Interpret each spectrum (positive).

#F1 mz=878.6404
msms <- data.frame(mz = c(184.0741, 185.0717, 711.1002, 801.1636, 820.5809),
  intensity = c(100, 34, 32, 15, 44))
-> Ion formula probably C50H89NO9P+. A better scan would help confirm this. Confidence 0.72. RT = 6.4 min

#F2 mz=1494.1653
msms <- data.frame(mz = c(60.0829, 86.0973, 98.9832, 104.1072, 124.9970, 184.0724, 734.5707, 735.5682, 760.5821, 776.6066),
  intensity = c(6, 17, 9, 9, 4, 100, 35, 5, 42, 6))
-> Fragments with one fitting formula: 104.1072 C5H14NO+, 86.0973 C5H12N+. RT = 6.5 min

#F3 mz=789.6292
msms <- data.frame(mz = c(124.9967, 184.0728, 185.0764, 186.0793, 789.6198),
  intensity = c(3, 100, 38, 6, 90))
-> Likely the lipid PC 36:1 (C44H86NO8P, [M+H]+). What was isolated is the M+1 isotope of that ion. Confidence 0.80. RT = 7.0 min

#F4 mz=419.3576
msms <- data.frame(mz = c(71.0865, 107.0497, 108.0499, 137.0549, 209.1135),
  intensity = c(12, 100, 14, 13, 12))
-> [M+H]+ of C27H46O3; a weak lead is octadecyl 3-(4-hydroxyphenyl)propanoate, CCCCCCCCCCCCCCCCCCOC(=O)CCc1ccc(O)cc1 or something close to it. A better scan would help confirm this. Confidence 0.59. RT = 6.9 min.
Structure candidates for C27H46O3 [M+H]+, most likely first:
- octadecyl 3-(4-hydroxyphenyl)propanoate, CCCCCCCCCCCCCCCCCCOC(=O)CCc1ccc(O)cc1 0.59
- something else 0.41

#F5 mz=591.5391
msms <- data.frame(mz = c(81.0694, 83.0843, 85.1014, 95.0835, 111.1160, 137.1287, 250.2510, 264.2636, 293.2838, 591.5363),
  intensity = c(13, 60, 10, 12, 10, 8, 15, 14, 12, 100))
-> Ion formula probably C38H71O4+. RT = 7.1 min

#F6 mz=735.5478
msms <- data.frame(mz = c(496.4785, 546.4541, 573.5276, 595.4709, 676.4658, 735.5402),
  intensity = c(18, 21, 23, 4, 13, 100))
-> Losses from the precursor: C3H9N to 676.4658. Likely the lipid SM 35:3;O2 (C40H77N2O6P, [M+Na]+). Another ion of the same compound would help confirm this. Confidence 0.82. RT = 6.0 min

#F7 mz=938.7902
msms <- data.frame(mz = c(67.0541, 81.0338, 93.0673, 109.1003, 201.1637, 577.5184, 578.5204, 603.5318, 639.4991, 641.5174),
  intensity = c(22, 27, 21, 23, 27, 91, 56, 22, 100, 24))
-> Ion formula probably C57H105NNaO7+. Another ion of the same compound would help confirm this. Confidence 0.54. RT = 7.5 min

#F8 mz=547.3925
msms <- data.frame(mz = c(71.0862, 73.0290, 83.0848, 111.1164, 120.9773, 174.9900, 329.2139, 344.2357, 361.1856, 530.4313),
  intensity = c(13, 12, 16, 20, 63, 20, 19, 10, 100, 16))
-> Ion formula probably C30H59O4S2+. A better scan would help confirm this. Confidence 0.76. RT = 6.7 min.
Structure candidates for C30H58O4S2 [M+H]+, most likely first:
- CCCCCCCCCCCCOC(=O)CCSSCCC(=O)OCCCCCCCCCCCC 0.25
- CCCCCCCCCCCCC(CCCCCCCCCCCC)(CSSCCC(=O)O)C(=O)O 0.03
- something else 0.72

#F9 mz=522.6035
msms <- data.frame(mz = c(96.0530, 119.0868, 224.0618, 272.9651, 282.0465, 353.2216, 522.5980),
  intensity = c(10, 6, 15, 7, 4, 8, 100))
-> Ion formula probably C36H76N+. A better scan would help confirm this. RT = 7.4 min

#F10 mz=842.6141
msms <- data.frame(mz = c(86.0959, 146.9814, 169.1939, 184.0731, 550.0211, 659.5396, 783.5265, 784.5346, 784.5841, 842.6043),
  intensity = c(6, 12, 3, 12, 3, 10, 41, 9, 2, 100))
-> Ion C48H86NNaO7P+, likely [M+Na]+ of C48H86NO7P; structure open. Confidence 0.86. RT = 6.6 min

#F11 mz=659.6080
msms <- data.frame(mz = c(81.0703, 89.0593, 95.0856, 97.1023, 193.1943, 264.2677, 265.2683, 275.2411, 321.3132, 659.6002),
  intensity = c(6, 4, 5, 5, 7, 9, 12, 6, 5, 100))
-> Fragments with one fitting formula: 95.0856 C7H11+, 89.0593 C4H9O2+, 81.0703 C6H9+. Commonly read as 89.0593 (polyethylene glycol unit), though other structures fit. RT = 7.3 min

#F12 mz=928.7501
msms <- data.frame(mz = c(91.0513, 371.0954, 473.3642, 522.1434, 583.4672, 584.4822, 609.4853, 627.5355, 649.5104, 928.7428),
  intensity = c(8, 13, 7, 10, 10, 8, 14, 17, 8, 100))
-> Fragments: 627.5355 C41H71O4+, 609.4853 C40H65O4+. Ion formula probably C60H98NO6+. Confidence 0.85. RT = 7.5 min

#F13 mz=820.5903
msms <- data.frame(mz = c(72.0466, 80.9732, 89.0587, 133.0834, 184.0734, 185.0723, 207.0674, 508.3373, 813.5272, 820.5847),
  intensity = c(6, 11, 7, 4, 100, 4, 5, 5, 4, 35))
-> Ion formula probably C47H83NO8P+. Confidence 0.87. RT = 5.9 min

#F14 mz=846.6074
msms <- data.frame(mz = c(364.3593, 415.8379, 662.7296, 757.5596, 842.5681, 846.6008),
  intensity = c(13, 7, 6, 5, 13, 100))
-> Ion formula probably C49H85NO8P+. RT = 5.9 min

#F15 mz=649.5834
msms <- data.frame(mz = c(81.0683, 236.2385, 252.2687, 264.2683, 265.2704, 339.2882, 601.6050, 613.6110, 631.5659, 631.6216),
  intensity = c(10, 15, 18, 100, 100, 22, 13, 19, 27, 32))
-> Losses from the precursor: H2O to 631.5659. Ion formula probably C41H77O5+. Another ion of the same compound would help confirm this. Some main peaks are unassigned, so the spectrum may be mixed. RT = 7.2 min

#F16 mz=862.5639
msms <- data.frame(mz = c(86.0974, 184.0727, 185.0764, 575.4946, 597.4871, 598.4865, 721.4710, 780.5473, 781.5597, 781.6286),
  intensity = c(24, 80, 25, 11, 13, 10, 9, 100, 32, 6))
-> Main product ions: 780.5473 C42H80NNaO8P+, 86.0974 C5H12N+. Tentatively the lipid PS 40:4 (C46H82NO10P, [M+Na]+). Confidence 0.63. RT = 6.3 min

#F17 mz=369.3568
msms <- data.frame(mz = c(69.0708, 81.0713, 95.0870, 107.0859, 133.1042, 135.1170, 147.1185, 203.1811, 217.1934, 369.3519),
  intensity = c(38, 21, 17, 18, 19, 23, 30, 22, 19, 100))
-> Ion formula probably C27H45+. Possibly formed in the source. RT = 7.0 min

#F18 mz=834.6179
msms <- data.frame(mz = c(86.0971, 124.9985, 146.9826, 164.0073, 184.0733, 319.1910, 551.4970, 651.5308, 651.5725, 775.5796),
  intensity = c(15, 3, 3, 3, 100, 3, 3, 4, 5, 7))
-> Ion formula probably C47H90KNO6P+. Another ion of the same compound would help confirm this. Confidence 0.70. RT = 6.8 min

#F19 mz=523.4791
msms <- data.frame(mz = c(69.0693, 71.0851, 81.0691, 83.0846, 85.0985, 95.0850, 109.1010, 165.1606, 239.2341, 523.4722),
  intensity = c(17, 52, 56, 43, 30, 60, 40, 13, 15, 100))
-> Fragments: 109.1010 C8H13+, 95.0850 C7H11+, 83.0846 C6H11+, 81.0691 C6H9+, 71.0851 C5H11+, 69.0693 C5H9+. Ion formula probably C33H63O4+. RT = 6.7 min

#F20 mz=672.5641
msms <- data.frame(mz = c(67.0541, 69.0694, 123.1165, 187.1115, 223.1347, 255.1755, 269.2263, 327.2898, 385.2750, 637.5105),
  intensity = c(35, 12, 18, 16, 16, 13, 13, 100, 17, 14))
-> Ion formula probably C42H74NO5+. RT = 6.8 min

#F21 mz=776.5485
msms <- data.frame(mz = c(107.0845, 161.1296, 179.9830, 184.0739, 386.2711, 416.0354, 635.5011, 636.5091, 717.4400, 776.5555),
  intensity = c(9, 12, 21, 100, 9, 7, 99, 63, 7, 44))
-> Ion formula probably C41H79NO10P+. A better scan would help confirm this. Confidence 0.60. RT = 6.1 min

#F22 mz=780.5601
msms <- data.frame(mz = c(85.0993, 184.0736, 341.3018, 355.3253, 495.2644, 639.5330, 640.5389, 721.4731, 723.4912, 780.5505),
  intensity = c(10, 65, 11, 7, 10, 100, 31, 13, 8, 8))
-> Losses from the precursor: C2H8NO4P to 639.5330. Ion formula probably C44H79NO8P+. A better scan would help confirm this. Confidence 0.67. RT = 6.6 min

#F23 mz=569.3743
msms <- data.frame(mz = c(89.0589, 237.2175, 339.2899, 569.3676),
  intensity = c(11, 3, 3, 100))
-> Ion formula probably C30H58NaO4S2+. Another ion of the same compound would help confirm this. Confidence 0.64. RT = 6.7 min

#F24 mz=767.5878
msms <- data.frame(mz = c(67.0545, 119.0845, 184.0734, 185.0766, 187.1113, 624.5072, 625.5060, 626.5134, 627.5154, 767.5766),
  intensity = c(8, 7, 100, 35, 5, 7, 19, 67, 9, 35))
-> Ion formula probably C44H81NO7P+. What was isolated is the M+1 isotope of that ion. Confidence 0.51. RT = 6.2 min

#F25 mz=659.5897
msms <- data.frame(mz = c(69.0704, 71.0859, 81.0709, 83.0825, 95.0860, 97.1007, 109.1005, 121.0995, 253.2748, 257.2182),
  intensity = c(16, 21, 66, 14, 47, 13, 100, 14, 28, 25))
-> Fragments with one fitting formula: 109.1005 C8H13+, 95.0860 C7H11+, 81.0709 C6H9+. RT = 7.3 min

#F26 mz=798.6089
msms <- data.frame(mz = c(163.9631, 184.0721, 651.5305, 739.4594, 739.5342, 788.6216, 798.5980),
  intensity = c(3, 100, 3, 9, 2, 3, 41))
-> Ion formula probably C45H85NO8P+. Confidence 0.82. RT = 6.5 min

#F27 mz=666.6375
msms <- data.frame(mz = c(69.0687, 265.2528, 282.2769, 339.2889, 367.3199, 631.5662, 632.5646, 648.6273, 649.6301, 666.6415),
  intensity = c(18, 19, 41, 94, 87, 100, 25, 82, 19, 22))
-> Unassigned. RT = 7.1 min

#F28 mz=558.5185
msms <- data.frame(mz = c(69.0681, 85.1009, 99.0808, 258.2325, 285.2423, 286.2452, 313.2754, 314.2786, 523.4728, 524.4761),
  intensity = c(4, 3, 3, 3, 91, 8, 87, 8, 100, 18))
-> Ion formula probably C33H68NO5+. RT = 6.7 min

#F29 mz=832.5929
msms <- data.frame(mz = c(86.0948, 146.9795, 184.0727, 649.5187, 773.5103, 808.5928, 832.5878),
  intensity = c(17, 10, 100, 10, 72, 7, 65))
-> Losses from the precursor: C3H9N to 773.5103. Ion formula probably C46H84NNaO8P+. Confidence 0.61. RT = 6.5 min

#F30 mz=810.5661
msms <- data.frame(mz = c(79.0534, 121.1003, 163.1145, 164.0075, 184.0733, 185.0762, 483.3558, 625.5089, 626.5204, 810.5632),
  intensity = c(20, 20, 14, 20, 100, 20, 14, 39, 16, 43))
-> Fragments with one fitting formula: 121.1003 C9H13+, 79.0534 C6H7+. RT = 6.0 min

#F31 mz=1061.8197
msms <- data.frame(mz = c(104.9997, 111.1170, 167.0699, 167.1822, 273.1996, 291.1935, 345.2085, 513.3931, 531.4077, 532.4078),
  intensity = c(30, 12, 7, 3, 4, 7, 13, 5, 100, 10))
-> Fragments: 345.2085 C18H33O4S+, 104.9997 C3H5O2S+. Ion formula probably C60H117O10S2+. Some main peaks are unassigned, so the spectrum may be mixed. RT = 5.9 min

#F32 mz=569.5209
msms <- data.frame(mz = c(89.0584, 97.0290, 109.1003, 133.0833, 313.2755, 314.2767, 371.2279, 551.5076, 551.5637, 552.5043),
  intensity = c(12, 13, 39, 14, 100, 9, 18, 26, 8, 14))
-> Losses from the precursor: H2O to 551.5076. Ion formula C35H69O5+; adduct and structure open. RT = 7.0 min

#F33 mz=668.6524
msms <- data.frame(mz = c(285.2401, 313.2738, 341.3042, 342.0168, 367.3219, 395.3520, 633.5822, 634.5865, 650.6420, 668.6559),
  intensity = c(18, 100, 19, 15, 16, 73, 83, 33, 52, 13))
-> Not annotated. RT = 7.3 min

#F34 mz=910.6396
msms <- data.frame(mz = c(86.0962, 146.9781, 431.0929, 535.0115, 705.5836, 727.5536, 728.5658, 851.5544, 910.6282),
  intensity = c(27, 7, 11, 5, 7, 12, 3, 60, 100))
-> Losses from the precursor: C3H9N to 851.5544. Tentatively the lipid PC 44:7 (C52H90NO8P, [M+Na]+). A better scan would help confirm this. Confidence 0.67. RT = 6.8 min

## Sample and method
Mass spectrometer: 6560 Q-TOF LC/MS
Study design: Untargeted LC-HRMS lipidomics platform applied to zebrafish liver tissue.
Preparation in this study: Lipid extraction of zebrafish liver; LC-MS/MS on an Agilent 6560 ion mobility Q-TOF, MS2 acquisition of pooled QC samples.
Run type: pooled QC
Data set: Lipidomics of zebrafish liver tissues
